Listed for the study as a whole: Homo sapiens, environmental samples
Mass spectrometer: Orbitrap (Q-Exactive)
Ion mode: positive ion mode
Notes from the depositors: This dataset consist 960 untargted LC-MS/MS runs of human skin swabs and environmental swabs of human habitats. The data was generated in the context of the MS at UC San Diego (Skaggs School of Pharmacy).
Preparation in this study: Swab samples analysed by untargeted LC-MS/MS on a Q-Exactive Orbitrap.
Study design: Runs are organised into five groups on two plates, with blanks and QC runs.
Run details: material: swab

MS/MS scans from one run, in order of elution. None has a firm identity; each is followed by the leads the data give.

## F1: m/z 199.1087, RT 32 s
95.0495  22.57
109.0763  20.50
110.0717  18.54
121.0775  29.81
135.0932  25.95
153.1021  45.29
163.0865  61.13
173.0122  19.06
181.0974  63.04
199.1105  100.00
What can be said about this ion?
Mass differences fit H2O to 181.0974, CH2O2 + H2O to 135.0932. Tentative formulas, best first: C9H15N2O3+ 0.74. If right, neutral C9H14N2O3, [M+H]+. Under C9H15N2O3+: main product ions: 181.0974 C9H13N2O2+, 163.0865 C9H11N2O+, 153.1021 C8H13N2O+, 109.0763 C6H9N2+, 95.0495 C6H7O+.

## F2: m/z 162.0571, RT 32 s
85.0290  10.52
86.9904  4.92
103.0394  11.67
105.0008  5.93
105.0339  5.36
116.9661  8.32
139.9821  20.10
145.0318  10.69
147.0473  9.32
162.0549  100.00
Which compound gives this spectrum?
Mass differences fit NH3 to 145.0318. By mass alone: 85.0290 C4H5O2+.

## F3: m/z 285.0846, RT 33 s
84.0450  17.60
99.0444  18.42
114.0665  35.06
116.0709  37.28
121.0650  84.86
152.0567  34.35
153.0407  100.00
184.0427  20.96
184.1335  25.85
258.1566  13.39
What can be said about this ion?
The ion is C10H18KN2O5+. Class: Carboxylic acids and derivatives. This ion alone may not settle the call. Confidence 0.96.
Peaks:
- 84.0450 C4H6NO+
- 99.0444 C5H7O2+ (C5H11KN2O3 lost)
- 116.0709 C5H10NO2+ (C5H8KNO3 lost)
- 121.0650 C8H9O+ (C2H9KN2O4 lost)

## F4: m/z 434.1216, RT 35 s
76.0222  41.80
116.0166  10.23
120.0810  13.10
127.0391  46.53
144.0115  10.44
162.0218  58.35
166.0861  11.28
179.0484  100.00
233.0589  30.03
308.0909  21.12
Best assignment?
Likely formula C16H23N3O9S ([M+H]+, ion C16H24N3O9S+). Class: Carboxylic acids and derivatives. Confidence 0.86.
Peaks:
- 76.0222 C2H6NS+
- 116.0166 C4H6NOS+
- 120.0810 C8H10N+
- 127.0391 C6H7O3+
- 144.0115 C5H6NO2S+
- 162.0218 C5H8NO3S+
- 166.0861 C9H12NO2+
- 179.0484 C5H11N2O3S+
- 308.0909 C10H18N3O6S+ (C6H6O3 lost)

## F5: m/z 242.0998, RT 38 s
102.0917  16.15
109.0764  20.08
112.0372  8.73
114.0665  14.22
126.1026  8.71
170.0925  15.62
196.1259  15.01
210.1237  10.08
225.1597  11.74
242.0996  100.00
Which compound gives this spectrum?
The ion is C9H17NNaO5+. This ion alone may not settle the call.

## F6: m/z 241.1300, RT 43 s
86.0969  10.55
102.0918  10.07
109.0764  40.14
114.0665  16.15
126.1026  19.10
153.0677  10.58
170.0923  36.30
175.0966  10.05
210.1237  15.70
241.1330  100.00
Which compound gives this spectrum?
Tentative formulas, best first: C10H17N4O3+ 0.87. If right, neutral C10H16N4O3, [M+H]+. Under C10H17N4O3+: fragments: 170.0923 C7H12N3O2+, 126.1026 C6H12N3+, 114.0665 C4H8N3O+, 109.0764 C6H9N2+, 102.0918 C5H12NO+, 86.0969 C5H12N+.

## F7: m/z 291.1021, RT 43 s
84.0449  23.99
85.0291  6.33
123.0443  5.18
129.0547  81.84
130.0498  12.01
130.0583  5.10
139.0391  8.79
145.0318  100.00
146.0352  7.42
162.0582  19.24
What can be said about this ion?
By mass alone: 130.0498 C5H8NO3+, 123.0443 C7H7O2+, 85.0291 C4H5O2+, 84.0449 C4H6NO+. Possible markers: 84.0449 (glutamate or glutamine fragment). Tentative formulas, best first: C11H19N2O5S+ 0.12. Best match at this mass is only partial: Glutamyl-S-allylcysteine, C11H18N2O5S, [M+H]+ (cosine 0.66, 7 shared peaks).

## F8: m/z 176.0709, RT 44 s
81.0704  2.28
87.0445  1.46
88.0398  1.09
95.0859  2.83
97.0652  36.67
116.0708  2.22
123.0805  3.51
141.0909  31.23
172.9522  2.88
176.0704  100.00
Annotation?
By mass alone: 97.0652 C6H9O+, 81.0704 C6H9+.

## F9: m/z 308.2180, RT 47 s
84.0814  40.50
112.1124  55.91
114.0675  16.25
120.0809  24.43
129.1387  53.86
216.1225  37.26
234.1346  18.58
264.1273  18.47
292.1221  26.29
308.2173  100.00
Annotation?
By mass alone: 129.1387 C7H17N2+, 112.1124 C7H14N+, 84.0814 C5H10N+. Possible markers: 84.0814 (lysine or pipecolate immonium).

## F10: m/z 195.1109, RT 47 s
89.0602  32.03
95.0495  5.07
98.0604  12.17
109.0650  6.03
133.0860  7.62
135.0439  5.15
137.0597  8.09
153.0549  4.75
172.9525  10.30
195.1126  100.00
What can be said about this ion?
Likely formula C10H14N2O2 ([M+H]+, ion C10H15N2O2+). Confidence 0.71.
Peaks:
- 95.0495 C6H7O+ (C4H8N2O lost)
- 98.0604 C5H8NO+ (C5H7NO lost)
- 109.0650 C7H9O+ (C3H6N2O lost)
- 135.0439 C8H7O2+ (C2H8N2 lost)
- 137.0597 C8H9O2+ (C2H6N2 lost)
- 195.1126 C10H15N2O2+ precursor

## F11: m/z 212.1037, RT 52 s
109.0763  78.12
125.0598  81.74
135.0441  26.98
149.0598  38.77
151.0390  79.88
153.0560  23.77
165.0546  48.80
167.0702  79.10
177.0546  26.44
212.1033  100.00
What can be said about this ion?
Tentative composition C9H14N3O3+. The call may need more than this one scan. Confidence 0.72.
Peaks:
- 109.0763 C6H9N2+ (C3H5NO3 lost)
- 125.0598 C7H9O2+ (C2H5N3O lost)
- 135.0441 C8H7O2+ (CH7N3O lost)
- 151.0390 C8H7O3+ (CH7N3 lost)
- 212.1033 C9H14N3O3+ precursor

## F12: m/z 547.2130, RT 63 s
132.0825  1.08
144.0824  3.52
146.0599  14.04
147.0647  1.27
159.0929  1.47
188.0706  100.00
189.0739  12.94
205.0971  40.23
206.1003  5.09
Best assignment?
Tentative composition C23H35N2O13+. This ion alone may not settle the call. Confidence 0.77.
Peaks:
- 146.0599 C9H8NO+
- 188.0706 C11H10NO2+
- 205.0971 C11H13N2O2+

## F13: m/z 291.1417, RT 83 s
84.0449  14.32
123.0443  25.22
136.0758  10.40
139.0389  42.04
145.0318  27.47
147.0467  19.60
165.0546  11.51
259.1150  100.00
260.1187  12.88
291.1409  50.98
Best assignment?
Tentative composition C11H24NaO7+. This ion alone may not settle the call. Confidence 0.61.
Peaks:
- 123.0443 C7H7O2+ (C4H17NaO5 lost)
- 139.0389 C7H7O3+ (C4H17NaO4 lost)
- 259.1150 C10H20NaO6+ (CH4O lost)
- 291.1409 C11H24NaO7+ precursor

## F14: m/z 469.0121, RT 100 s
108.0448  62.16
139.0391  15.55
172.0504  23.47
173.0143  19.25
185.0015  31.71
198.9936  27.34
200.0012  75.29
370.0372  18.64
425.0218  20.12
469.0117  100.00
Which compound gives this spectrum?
[M+H]+ of C16H12N4O9S2; best candidate, uncertain: O=C(O)c1[nH]n(-c2ccc(S(=O)(=O)O)cc2)c(=O)c1N=Nc1ccc(S(=O)(=O)O)cc1. Confidence 0.63.
Peaks:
- 108.0448 C6H6NO+
- 139.0391 C7H7O3+
- 172.0504 C9H6N3O+
- 173.0143 C6H7NO3S+•
- 185.0015 C6H5N2O3S+
- 198.9936 C7H5NO4S+•
- 200.0012 C7H6NO4S+
- 370.0372 C16H10N4O5S+•
- 425.0218 C15H13N4O7S2+ (CO2 lost)
- 469.0117 C16H13N4O9S2+ precursor

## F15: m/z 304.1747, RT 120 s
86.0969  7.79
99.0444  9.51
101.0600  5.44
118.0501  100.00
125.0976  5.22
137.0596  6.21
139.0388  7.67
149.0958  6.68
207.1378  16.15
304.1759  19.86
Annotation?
Tentative composition C14H26NO6+. Confidence 0.71.
Peaks:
- 86.0969 C5H12N+
- 99.0444 C5H7O2+
- 101.0600 C5H9O2+
- 118.0501 C4H8NO3+ (C10H18O3 lost)
- 137.0596 C8H9O2+ (C6H17NO4 lost)
- 139.0388 C7H7O3+ (C7H19NO3 lost)
- 149.0958 C10H13O+ (C4H13NO5 lost)
- 207.1378 C13H19O2+ (CH7NO4 lost)
- 304.1759 C14H26NO6+ precursor

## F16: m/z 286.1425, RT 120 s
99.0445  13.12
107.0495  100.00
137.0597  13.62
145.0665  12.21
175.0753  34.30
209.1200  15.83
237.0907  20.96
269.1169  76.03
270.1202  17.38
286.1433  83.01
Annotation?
[M+H]+ of C17H19NO3; best candidate, uncertain: Coclaurine, COc1cc2c(cc1O)C(Cc1ccc(O)cc1)NCC2. Class: Isoquinolines and derivatives. Confidence 0.64.
Peaks:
- 99.0445 C5H7O2+ (C12H13NO lost)
- 107.0495 C7H7O+ (C10H13NO2 lost)
- 137.0597 C8H9O2+ (C9H11NO lost)
- 175.0753 C11H11O2+ (C6H9NO lost)
- 209.1200 C15H15N+•
- 237.0907 C16H13O2+ (CH7NO lost)
- 269.1169 C17H17O3+ (NH3 lost)
- 286.1433 C17H20NO3+ precursor
Possible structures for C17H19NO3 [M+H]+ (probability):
- 64% Coclaurine, COc1cc2c(cc1O)C(Cc1ccc(O)cc1)NCC2
- 13% COc1cc2c(cc1O)CCNC2Cc1ccc(O)cc1
- 23% none of these

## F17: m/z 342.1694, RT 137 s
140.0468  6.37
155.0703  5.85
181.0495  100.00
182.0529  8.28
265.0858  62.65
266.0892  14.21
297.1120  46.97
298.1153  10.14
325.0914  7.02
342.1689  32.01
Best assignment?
Likely formula C20H24NO4 ([M]+, ion C20H24NO4+). Confidence 0.77.
Peaks:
- 155.0703 C8H11O3+ (C12H13NO lost)
- 181.0495 C9H9O4+ (C11H15N lost)
- 265.0858 C17H13O3+ (C3H11NO lost)
- 297.1120 C18H17O4+ (C2H7N lost)
- 342.1689 C20H24NO4+ precursor

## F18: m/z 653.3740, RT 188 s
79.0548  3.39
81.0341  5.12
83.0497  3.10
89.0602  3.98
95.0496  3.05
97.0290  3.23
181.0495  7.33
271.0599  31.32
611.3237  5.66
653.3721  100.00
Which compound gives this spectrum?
Likely formula C29H58O14 ([M+Na]+, ion C29H58NaO14+). Class: Organooxygen compounds. This ion alone may not settle the call. Confidence 0.89.
Peaks:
- 79.0548 C6H7+
- 81.0341 C5H5O+
- 83.0497 C5H7O+
- 89.0602 C4H9O2+
- 95.0496 C6H7O+
- 97.0290 C5H5O2+
- 181.0495 C9H9O4+
- 271.0599 C15H11O5+
- 611.3237 C26H52NaO14+ (C3H6 lost)
- 653.3721 C29H58NaO14+ precursor

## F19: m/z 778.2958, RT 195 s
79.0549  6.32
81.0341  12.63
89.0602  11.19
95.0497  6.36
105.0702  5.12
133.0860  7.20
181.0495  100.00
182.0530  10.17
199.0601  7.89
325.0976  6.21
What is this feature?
Tentative composition C37H48NO17+. This ion alone may not settle the call. Confidence 0.62.
Peaks:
- 79.0549 C6H7+
- 81.0341 C5H5O+
- 89.0602 C4H9O2+
- 95.0497 C6H7O+
- 105.0702 C8H9+
- 181.0495 C9H9O4+
- 199.0601 C9H11O5+

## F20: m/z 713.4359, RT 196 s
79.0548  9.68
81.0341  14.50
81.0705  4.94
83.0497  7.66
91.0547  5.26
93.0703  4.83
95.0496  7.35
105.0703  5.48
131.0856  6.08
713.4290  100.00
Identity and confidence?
By mass alone: 131.0856 C10H11+, 105.0703 C8H9+, 95.0496 C6H7O+, 93.0703 C7H9+, 91.0547 C7H7+, 83.0497 C5H7O+, 81.0705 C6H9+, 81.0341 C5H5O+, 79.0548 C6H7+. Possible markers: 91.0547 (benzyl or tropylium).

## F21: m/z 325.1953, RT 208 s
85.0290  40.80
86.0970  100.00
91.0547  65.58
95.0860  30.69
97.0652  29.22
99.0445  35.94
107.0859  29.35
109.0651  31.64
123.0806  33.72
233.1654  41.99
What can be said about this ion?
By mass alone: 123.0806 C8H11O+, 109.0651 C7H9O+, 107.0859 C8H11+, 99.0445 C5H7O2+, 97.0652 C6H9O+, 95.0860 C7H11+, 91.0547 C7H7+, 86.0970 C5H12N+, 85.0290 C4H5O2+. Possible markers: 91.0547 (benzyl or tropylium), 86.0970 (leucine or isoleucine immonium). Tentative formulas, best first: C17H29N2O2S+ 0.13.

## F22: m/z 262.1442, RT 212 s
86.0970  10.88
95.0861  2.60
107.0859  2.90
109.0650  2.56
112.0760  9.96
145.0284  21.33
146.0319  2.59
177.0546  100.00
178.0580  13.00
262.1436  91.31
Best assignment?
[M+H]+ of C15H19NO3; best candidate, uncertain: COc1cc(C=CC(=O)N2CCCCC2)ccc1O. Class: Cinnamic acids and derivatives. Confidence 0.57.
Peaks:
- 86.0970 C5H12N+ (C10H8O3 lost)
- 112.0760 C6H10NO+ (C9H10O2 lost)
- 145.0284 C9H5O2+ (C6H15NO lost)
- 177.0546 C10H9O3+ (C5H11N lost)
- 262.1436 C15H20NO3+ precursor
Possible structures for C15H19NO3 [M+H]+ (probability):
- 57% COc1cc(C=CC(=O)N2CCCCC2)ccc1O
- 43% none of these

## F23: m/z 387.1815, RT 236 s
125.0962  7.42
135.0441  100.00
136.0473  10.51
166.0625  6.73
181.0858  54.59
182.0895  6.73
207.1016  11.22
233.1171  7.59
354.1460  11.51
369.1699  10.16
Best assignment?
Likely formula C22H26O6 ([M+H]+, ion C22H27O6+). Confidence 0.74.
Peaks:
- 125.0962 C8H13O+
- 135.0441 C8H7O2+
- 181.0858 C10H13O3+
- 207.1016 C12H15O3+ (C10H12O3 lost)
- 233.1171 C14H17O3+ (C8H10O3 lost)
- 354.1460 C21H22O5+•
- 369.1699 C22H25O5+ (H2O lost)
Possible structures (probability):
- 20% Burseran, COc1cc(CC2COCC2Cc2ccc3c(c2)OCO3)cc(OC)c1OC as [M+H]+
- 18% dihydroclusin, COc1cc(CC(CO)C(CO)Cc2ccc3c(c2)OCO3)cc(OC)c1OC as [M+H-H2O]+
- 62% none of these

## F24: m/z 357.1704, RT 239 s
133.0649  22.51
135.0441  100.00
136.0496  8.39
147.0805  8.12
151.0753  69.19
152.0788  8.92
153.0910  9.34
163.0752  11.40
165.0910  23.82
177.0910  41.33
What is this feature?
Likely formula C21H24O5 ([M+H]+, ion C21H25O5+). Confidence 0.84.
Peaks:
- 133.0649 C9H9O+
- 135.0441 C8H7O2+
- 147.0805 C10H11O+
- 151.0753 C9H11O2+
- 153.0910 C9H13O2+
- 163.0752 C10H11O2+ (C11H14O3 lost)
- 165.0910 C10H13O2+ (C11H12O3 lost)
- 177.0910 C11H13O2+ (C10H12O3 lost)

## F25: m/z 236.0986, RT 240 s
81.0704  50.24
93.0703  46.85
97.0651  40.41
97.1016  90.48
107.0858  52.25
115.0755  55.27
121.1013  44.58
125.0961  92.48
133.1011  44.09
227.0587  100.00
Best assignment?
Not annotated.

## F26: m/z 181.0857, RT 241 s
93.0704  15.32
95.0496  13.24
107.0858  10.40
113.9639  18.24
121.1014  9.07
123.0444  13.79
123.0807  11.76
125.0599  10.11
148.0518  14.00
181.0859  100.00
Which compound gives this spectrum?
Likely formula C10H12O3 ([M+H]+, ion C10H13O3+). Confidence 0.70.
Peaks:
- 93.0704 C7H9+ (C3H4O3 lost)
- 95.0496 C6H7O+ (C4H6O2 lost)
- 107.0858 C8H11+ (C2H2O3 lost)
- 123.0444 C7H7O2+ (C3H6O lost)
- 123.0807 C8H11O+ (C2H2O2 lost)
- 125.0599 C7H9O2+ (C3H4O lost)
- 148.0518 C9H8O2+•
- 181.0859 C10H13O3+ precursor
Possible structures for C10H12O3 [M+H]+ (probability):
- 26% Anisyl acetate, COc1ccc(COC(C)=O)cc1
- 3% Coniferyl alcohol, COc1cc(C=CCO)ccc1O
- 71% none of these

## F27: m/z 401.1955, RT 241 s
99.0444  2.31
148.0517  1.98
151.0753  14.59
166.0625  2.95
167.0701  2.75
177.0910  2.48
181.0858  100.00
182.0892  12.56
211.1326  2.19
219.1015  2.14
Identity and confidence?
Likely formula C23H28O6 ([M+H]+, ion C23H29O6+). Confidence 0.75.
Peaks:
- 151.0753 C9H11O2+
- 181.0858 C10H13O3+

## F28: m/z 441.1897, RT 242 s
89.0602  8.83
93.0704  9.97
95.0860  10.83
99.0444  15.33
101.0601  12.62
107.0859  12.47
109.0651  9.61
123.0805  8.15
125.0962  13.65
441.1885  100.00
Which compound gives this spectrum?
Tentative formulas, best first: C25H29O7+ 0.76; C18H34O10P+ 0.10. Under C25H29O7+: fragment formulas: 125.0962 C8H13O+, 123.0805 C8H11O+, 109.0651 C7H9O+, 107.0859 C8H11+, 101.0601 C5H9O2+, 99.0444 C5H7O2+, 95.0860 C7H11+, 93.0704 C7H9+.

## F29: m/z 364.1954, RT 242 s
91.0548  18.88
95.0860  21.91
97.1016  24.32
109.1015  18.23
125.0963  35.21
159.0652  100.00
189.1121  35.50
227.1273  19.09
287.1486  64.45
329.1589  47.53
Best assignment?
Tentative composition C16H30NO8+.
Peaks:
- 91.0548 C7H7+
- 95.0860 C7H11+
- 97.1016 C7H13+
- 109.1015 C8H13+
- 125.0963 C8H13O+
- 159.0652 C7H11O4+
- 189.1121 C9H17O4+ (C7H13NO4 lost)
- 227.1273 C12H19O4+ (C4H11NO4 lost)
- 287.1486 C14H23O6+ (C2H7NO2 lost)
- 329.1589 C16H25O7+ (H2O + NH3 lost)

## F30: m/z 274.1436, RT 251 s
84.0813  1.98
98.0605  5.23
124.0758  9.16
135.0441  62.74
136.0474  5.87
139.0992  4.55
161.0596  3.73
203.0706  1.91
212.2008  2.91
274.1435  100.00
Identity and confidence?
[M+H]+ of C16H19NO3; best candidate, uncertain: Piperamide-C5:1, O=C(C=CCCc1ccc2c(c1)OCO2)N1CCCC1. Class: Benzodioxoles. Confidence 0.69.
Peaks:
- 98.0605 C5H8NO+ (C11H12O2 lost)
- 124.0758 C7H10NO+ (C9H10O2 lost)
- 135.0441 C8H7O2+ (C8H13NO lost)
- 161.0596 C10H9O2+ (C6H11NO lost)
- 274.1435 C16H20NO3+ precursor
Possible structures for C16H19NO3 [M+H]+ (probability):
- 69% Piperamide-C5:1, O=C(C=CCCc1ccc2c(c1)OCO2)N1CCCC1
- 31% none of these

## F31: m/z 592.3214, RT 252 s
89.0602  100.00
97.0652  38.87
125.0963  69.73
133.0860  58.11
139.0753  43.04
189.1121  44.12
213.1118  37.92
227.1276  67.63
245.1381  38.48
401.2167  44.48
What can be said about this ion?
By mass alone: 125.0963 C8H13O+, 97.0652 C6H9O+, 89.0602 C4H9O2+. Possible markers: 89.0602 (polyethylene glycol unit).

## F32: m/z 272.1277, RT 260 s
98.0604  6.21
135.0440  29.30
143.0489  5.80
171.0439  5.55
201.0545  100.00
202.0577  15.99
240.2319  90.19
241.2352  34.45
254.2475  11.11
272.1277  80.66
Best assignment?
The ion is C16H18NO3+. A better scan would help confirm this.

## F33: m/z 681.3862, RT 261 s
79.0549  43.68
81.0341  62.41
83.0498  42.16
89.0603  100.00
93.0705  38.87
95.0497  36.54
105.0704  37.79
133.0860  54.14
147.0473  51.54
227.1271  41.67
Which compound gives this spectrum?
By mass alone: 105.0704 C8H9+, 95.0497 C6H7O+, 93.0705 C7H9+, 89.0603 C4H9O2+, 83.0498 C5H7O+, 81.0341 C5H5O+, 79.0549 C6H7+. Possible markers: 89.0603 (polyethylene glycol unit).

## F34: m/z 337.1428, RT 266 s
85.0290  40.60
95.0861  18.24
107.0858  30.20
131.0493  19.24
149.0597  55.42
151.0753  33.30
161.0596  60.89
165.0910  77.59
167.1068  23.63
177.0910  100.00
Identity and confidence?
Tentative formulas, best first: C21H21O4+ 0.86. If right, neutral C21H20O4, [M+H]+. Under C21H21O4+: assigned ions: 177.0910 C11H13O2+, 167.1068 C10H15O2+, 165.0910 C10H13O2+, 161.0596 C10H9O2+, 151.0753 C9H11O2+, 149.0597 C9H9O2+, 131.0493 C9H7O+, 107.0858 C8H11+, 95.0861 C7H11+, 85.0290 C4H5O2+.
